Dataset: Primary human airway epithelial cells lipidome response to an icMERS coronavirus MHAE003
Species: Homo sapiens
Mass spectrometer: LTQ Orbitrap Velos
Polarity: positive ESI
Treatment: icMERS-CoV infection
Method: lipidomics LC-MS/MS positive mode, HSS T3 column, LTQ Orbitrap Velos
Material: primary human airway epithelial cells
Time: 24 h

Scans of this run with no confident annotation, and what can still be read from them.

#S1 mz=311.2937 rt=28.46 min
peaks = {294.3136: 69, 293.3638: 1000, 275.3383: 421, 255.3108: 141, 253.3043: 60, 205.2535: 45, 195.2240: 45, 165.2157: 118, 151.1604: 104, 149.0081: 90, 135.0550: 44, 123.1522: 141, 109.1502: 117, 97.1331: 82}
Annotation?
Composition C20H39O2+; not identified further. This scan alone may not settle the call. Some main peaks are unassigned, so the spectrum may be mixed.

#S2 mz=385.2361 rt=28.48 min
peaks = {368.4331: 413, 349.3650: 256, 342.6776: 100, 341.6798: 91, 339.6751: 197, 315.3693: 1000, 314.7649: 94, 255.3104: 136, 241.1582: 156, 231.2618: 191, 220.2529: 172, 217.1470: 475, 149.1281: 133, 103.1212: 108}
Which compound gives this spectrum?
Ion formula probably C22H34NaO4+. Another ion of the same compound would help confirm this.

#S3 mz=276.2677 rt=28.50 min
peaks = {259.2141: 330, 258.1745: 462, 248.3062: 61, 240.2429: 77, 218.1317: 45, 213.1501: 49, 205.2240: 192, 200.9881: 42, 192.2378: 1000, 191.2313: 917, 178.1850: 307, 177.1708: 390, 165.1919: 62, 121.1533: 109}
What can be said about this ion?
Ion formula probably C19H34N+. This scan alone may not settle the call. Some main peaks are unassigned, so the spectrum may be mixed.

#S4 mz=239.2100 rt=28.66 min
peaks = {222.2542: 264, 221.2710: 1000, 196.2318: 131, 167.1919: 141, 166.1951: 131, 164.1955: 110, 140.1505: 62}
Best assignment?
Composition C14H27N2O+; not identified further. This scan alone may not settle the call. Some main peaks are unassigned, so the spectrum may be mixed.

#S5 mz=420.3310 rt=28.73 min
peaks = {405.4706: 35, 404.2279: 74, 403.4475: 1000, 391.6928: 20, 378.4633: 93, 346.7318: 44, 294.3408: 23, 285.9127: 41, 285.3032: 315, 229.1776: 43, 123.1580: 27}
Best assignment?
Ion formula probably C22H46NO6+. This scan alone may not settle the call. Some main peaks are unassigned, so the spectrum may be mixed.

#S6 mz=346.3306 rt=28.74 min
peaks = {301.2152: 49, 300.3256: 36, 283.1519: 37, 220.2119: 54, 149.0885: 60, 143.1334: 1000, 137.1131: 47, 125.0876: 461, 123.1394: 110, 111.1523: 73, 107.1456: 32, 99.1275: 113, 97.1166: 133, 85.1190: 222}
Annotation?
Ion formula probably C20H44NO3+. Some main peaks are unassigned, so the spectrum may be mixed.

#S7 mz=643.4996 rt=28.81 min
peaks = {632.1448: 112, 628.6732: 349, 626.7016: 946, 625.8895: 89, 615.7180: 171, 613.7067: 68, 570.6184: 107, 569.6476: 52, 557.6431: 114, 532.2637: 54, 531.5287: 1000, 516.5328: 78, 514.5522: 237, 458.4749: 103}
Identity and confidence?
Reads as inorganic or metal-containing ion. This scan alone may not settle the call. Estimated probability 0.77.

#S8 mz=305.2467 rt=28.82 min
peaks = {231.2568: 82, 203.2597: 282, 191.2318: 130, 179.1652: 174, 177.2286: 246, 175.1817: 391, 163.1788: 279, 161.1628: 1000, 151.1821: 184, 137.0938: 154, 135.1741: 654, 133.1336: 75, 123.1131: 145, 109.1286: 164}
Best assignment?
Composition C20H33O2+; not identified further. This scan alone may not settle the call. Some main peaks are unassigned, so the spectrum may be mixed.

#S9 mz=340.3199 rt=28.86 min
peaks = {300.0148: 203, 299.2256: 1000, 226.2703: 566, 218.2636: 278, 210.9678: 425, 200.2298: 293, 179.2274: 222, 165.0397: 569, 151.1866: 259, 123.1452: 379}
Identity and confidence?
Ion formula probably C21H42NO2+. Some main peaks are unassigned, so the spectrum may be mixed.

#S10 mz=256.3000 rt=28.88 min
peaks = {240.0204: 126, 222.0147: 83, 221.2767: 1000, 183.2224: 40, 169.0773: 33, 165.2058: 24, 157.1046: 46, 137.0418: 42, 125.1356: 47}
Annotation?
Ion formula probably C17H38N+. This scan alone may not settle the call. Some main peaks are unassigned, so the spectrum may be mixed.

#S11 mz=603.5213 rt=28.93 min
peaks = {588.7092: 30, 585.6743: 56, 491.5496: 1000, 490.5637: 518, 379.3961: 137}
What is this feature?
Reads as inorganic or metal-containing ion. This scan alone may not settle the call. Estimated probability 0.78.

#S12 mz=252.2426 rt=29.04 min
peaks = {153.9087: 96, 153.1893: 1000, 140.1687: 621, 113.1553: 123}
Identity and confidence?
Composition C15H30N3+; not identified further. This scan alone may not settle the call. Some main peaks are unassigned, so the spectrum may be mixed.

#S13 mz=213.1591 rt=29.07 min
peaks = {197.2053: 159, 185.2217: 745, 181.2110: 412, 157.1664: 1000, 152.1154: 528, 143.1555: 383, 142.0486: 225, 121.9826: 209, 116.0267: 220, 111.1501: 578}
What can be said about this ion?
Composition C11H21N2O2+; not identified further. This scan alone may not settle the call. Some main peaks are unassigned, so the spectrum may be mixed.

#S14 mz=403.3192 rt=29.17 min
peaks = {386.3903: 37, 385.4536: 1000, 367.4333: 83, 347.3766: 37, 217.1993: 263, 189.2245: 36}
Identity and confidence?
Ion formula probably C26H43O3+. This scan alone may not settle the call. Some main peaks are unassigned, so the spectrum may be mixed.

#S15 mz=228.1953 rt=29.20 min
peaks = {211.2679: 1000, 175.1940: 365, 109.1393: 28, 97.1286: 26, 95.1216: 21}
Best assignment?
Composition C13H26NO2+; not identified further. Some main peaks are unassigned, so the spectrum may be mixed.

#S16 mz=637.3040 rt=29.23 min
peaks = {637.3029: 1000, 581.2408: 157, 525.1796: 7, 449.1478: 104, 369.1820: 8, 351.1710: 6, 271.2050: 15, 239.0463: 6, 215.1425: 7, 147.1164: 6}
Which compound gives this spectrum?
Ion formula probably C33H51O8P2+. Estimated probability 0.61.
Ranked candidates for C33H50O8P2 [M+H]+: CC(C)(C)c1ccc(OP2(=O)OCC3(CO2)COP(=O)(Oc2ccc(C(C)(C)C)cc2C(C)(C)C)OC3)c(C(C)(C)C)c1 0.41; other 0.59
Peak assignments: 637.3029 C33H51O8P2+ (precursor); 581.2408 C29H43O8P2+; 525.1796 C25H35O8P2+; 449.1478 C19H31O8P2+; 369.1820 C19H30O5P+; 271.2050 C19H27O+; 239.0463 C11H12O4P+; 215.1425 C15H19O+

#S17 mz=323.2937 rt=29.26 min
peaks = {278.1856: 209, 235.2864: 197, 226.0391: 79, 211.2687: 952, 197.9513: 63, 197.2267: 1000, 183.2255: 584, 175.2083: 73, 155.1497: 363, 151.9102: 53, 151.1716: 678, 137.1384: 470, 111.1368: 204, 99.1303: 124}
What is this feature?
Composition C21H39O2+; not identified further. This scan alone may not settle the call. Some main peaks are unassigned, so the spectrum may be mixed.

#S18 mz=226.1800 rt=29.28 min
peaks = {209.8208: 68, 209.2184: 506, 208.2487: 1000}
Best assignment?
Composition C13H24NO2+; not identified further. This scan alone may not settle the call. Some main peaks are unassigned, so the spectrum may be mixed.

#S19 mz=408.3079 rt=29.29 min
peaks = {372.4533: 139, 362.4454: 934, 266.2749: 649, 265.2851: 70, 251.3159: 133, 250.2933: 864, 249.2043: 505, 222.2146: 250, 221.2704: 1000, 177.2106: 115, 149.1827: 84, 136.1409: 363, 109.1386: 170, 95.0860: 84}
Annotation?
Ion formula probably C24H42NO4+. This scan alone may not settle the call.

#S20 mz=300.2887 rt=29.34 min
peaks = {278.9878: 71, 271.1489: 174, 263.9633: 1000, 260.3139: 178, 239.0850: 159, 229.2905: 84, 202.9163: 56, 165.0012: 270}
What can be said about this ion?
Composition C18H38NO2+; not identified further. Some main peaks are unassigned, so the spectrum may be mixed.

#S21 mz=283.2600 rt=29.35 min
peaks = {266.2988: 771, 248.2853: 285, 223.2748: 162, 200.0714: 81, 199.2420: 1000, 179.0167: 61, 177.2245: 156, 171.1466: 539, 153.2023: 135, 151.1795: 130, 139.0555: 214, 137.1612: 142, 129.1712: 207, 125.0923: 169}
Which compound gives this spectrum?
Ion formula probably C18H35O2+. This scan alone may not settle the call. Some main peaks are unassigned, so the spectrum may be mixed.

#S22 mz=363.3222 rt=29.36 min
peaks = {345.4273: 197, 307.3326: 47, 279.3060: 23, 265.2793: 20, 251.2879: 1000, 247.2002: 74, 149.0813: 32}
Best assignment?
Ion formula probably C22H44NaO2+. Another ion of the same compound would help confirm this.

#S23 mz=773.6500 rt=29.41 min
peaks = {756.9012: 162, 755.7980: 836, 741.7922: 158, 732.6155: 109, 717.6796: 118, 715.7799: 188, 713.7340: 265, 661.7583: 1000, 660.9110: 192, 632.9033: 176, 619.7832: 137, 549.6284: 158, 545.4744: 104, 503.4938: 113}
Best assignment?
Composition C44H90N2O6P+; not identified further. This scan alone may not settle the call. Some main peaks are unassigned, so the spectrum may be mixed.

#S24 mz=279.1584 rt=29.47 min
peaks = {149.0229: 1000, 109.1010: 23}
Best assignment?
Tentatively Dibutyl phthalate, CCCCOC(=O)c1ccccc1C(=O)OCCCC or a related isomer (C16H22O4, [M+H]+). Class: Benzene and substituted derivatives. Estimated probability 0.52.
Ranked candidates for C16H22O4 [M+H]+: Dibutyl phthalate, CCCCOC(=O)c1ccccc1C(=O)OCCCC 0.52; Diisobutyl phthalate, CC(C)COC(=O)c1ccccc1C(=O)OCC(C)C 0.07; MEHP, CCCCC(CC)COC(=O)c1ccccc1C(=O)O 0.05; other 0.36
Peak assignments: 149.0229 C8H5O3+

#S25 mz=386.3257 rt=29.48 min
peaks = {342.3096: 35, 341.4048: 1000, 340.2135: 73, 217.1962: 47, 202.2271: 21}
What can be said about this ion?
Ion formula probably C22H44NO4+. Some main peaks are unassigned, so the spectrum may be mixed.

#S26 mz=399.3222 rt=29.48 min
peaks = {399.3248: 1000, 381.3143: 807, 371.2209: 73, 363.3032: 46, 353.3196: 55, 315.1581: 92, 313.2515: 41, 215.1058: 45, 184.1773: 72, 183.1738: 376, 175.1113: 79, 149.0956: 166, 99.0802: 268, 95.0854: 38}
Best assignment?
Ion formula probably C27H43O2+. Estimated probability 0.80.
Peak assignments: 399.3248 C27H43O2+ (precursor); 381.3143 C27H41O+; 363.3032 C27H39+; 353.3196 C26H41+; 313.2515 C22H33O+; 215.1058 C14H15O2+; 183.1738 C12H23O+; 175.1113 C12H15O+; 149.0956 C10H13O+; 99.0802 C6H11O+; 95.0854 C7H11+

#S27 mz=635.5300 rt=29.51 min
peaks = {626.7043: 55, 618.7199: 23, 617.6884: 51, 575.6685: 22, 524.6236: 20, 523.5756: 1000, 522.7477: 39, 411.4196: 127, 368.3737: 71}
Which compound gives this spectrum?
Reads as inorganic or metal-containing ion. This scan alone may not settle the call. Estimated probability 0.78.

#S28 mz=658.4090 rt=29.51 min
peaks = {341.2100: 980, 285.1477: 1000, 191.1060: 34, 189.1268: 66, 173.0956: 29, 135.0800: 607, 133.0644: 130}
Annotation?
Likely formula C41H52O6 ([M+NH4]+, ion C41H56NO6+). Class: Benzene and substituted derivatives. Estimated probability 0.87.
Ranked candidates for C41H52O6 [M+NH4]+: CC(C)(C)c1ccc(OCC(O)COc2ccc(C(C)(C)c3ccc(OCC(O)COc4ccc(C(C)(C)C)cc4)cc3)cc2)cc1 (in silico) 0.22; other 0.78
Peak assignments: 341.2100 C22H29O3+; 285.1477 C18H21O3+; 189.1268 C13H17O+; 135.0800 C9H11O+; 133.0644 C9H9O+

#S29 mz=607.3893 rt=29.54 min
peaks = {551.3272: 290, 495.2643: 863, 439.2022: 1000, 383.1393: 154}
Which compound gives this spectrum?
Likely formula C38H55O4P ([M+H]+, ion C38H56O4P+). Class: Organic phosphoric acids and derivatives. Estimated probability 0.88.
Ranked candidates for C38H55O4P [M+H]+: CC(C)(C)c1ccc(OP(=O)(Oc2ccc(C(C)(C)C)cc2C(C)(C)C)Oc2ccc(C(C)(C)C)cc2C(C)(C)C)cc1 (in silico) 0.16; (2-tert-butylphenyl) bis(2,4-ditert-butylphenyl) phosphate, CC(C)(C)c1ccc(OP(=O)(Oc2ccccc2C(C)(C)C)Oc2ccc(C(C)(C)C)cc2C(C)(C)C)c(C(C)(C)C)c1 0.04; other 0.80
Peak assignments: 551.3272 C34H48O4P+; 495.2643 C30H40O4P+; 439.2022 C26H32O4P+; 383.1393 C22H24O4P+
